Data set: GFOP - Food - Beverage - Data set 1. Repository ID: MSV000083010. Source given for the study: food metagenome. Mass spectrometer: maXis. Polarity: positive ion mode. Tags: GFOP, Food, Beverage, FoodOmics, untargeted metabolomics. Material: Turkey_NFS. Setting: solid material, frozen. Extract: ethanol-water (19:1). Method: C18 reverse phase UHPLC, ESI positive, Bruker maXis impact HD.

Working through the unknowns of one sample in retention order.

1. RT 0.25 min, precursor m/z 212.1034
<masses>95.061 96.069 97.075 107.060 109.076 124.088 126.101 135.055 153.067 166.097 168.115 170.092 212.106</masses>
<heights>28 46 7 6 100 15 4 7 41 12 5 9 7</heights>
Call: Likely N-Acetyl-3-methylhistidine, CC(=O)NC(Cc1cncn1C)C(=O)O (C9H13N3O3, [M+H]+). Likely class: Carboxylic acids and derivatives. A better scan would help confirm this. Confidence 0.73.
Peaks:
m/z 212.106 C9H14N3O3+ (precursor)
m/z 166.097 C8H12N3O+ loss of CH2O2
m/z 153.067 C7H9N2O2+ (piece *C(Cc1cncn1C)C(=O)O)
m/z 135.055 C7H7N2O+ loss of C2H7NO2
m/z 124.088 C6H10N3+ loss of C3H4O3
m/z 109.076 C6H9N2+
m/z 107.060 C6H7N2+
m/z 95.061 C5H7N2+ (piece *Cc1cncn1C)
Structure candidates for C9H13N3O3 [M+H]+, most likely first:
N-Acetyl-3-methylhistidine, CC(=O)NC(Cc1cncn1C)C(=O)O: 0.73
not listed: 0.27

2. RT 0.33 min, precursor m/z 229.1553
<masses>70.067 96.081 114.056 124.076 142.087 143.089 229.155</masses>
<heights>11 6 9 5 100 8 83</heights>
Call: [M]+ of C11H21N2O3; best candidate, uncertain: Tmap, CC(C(=O)N1CCCC1C(=O)[O-])[N+](C)(C)C. Confidence 0.69.
Peaks:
m/z 229.155 C11H21N2O3+ (precursor)
m/z 142.087 C7H12NO2+ loss of C4H9NO
m/z 124.076 C7H10NO+
m/z 114.056 C5H8NO2+
m/z 96.081 C6H10N+
Structure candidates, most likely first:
Tmap, CC(C(=O)N1CCCC1C(=O)[O-])[N+](C)(C)C as [M]+: 0.69
C[N+](C)(C)CCC(=O)N1CCCC1C(=O)O as [M]+ (in silico): 0.03
not listed: 0.28

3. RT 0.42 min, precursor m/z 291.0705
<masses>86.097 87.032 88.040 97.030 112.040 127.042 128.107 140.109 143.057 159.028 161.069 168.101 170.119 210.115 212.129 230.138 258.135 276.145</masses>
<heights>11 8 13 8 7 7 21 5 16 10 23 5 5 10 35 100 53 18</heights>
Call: The ion is C10H12N4NaO5+. Some main peaks are unassigned, so the spectrum may be mixed.

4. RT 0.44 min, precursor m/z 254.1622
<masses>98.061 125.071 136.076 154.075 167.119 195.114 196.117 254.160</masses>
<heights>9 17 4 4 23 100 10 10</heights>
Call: Tentatively Verpacamide A, NC(N)=NCCCC1NC(=O)C2CCCN2C1=O or a related isomer (C11H19N5O2, [M+H]+). Likely class: Carboxylic acids and derivatives. Confidence 0.68.
Peaks:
m/z 254.160 C11H20N5O2+ (precursor)
m/z 195.114 C10H15N2O2+ loss of CH5N3
m/z 167.119 C9H15N2O+ loss of C2H5N3O
m/z 136.076 C8H10NO+
m/z 125.071 C6H9N2O+
m/z 98.061 C5H8NO+
Structure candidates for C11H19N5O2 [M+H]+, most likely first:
Verpacamide A, NC(N)=NCCCC1NC(=O)C2CCCN2C1=O: 0.68
not listed: 0.32

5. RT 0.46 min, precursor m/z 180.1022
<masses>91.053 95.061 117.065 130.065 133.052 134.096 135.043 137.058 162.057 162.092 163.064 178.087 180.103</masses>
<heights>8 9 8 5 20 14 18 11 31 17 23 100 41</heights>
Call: C10H14NO2+; most likely C10H13NO2 as [M+H]+. No structure assigned.

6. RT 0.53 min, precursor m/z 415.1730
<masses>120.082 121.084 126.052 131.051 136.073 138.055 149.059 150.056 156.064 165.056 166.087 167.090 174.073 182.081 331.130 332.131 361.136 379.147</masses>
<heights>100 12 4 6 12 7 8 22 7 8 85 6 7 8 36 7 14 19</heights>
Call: Low-mass fragments fit 166.087 C9H12NO2+, 138.055 C7H8NO2+.

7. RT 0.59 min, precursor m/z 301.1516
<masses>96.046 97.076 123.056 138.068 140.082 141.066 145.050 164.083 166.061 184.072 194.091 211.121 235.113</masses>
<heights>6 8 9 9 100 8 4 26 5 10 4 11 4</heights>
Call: Ion formula probably C12H21N4O5+. Confidence 0.54.
Peaks:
m/z 211.121 C11H17NO3+•
m/z 184.072 C7H10N3O3+
m/z 166.061 C7H8N3O2+
m/z 164.083 C8H10N3O+
m/z 145.050 C6H9O4+
m/z 141.066 C6H9N2O2+
m/z 140.082 C6H10N3O+
m/z 123.056 C6H7N2O+
m/z 97.076 C5H9N2+

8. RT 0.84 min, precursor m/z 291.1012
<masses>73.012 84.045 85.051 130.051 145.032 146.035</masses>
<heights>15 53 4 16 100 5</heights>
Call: Likely Glutamyl-S-allylcysteine, C=CCSCC(NC(=O)CCC(N)C(=O)O)C(=O)O (C11H18N2O5S, [M+H]+). Likely class: Carboxylic acids and derivatives. Confidence 0.83.
Peaks:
m/z 145.032 C6H9O2S+ (piece *C(CSCC=C)C(=O)O)
m/z 130.051 C5H8NO3+ (piece *C(=O)CCC(N)C(=O)O)
m/z 84.045 C4H6NO+
m/z 73.012 C3H5S+
Structure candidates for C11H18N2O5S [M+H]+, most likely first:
Glutamyl-S-allylcysteine, C=CCSCC(NC(=O)CCC(N)C(=O)O)C(=O)O: 0.83
not listed: 0.17
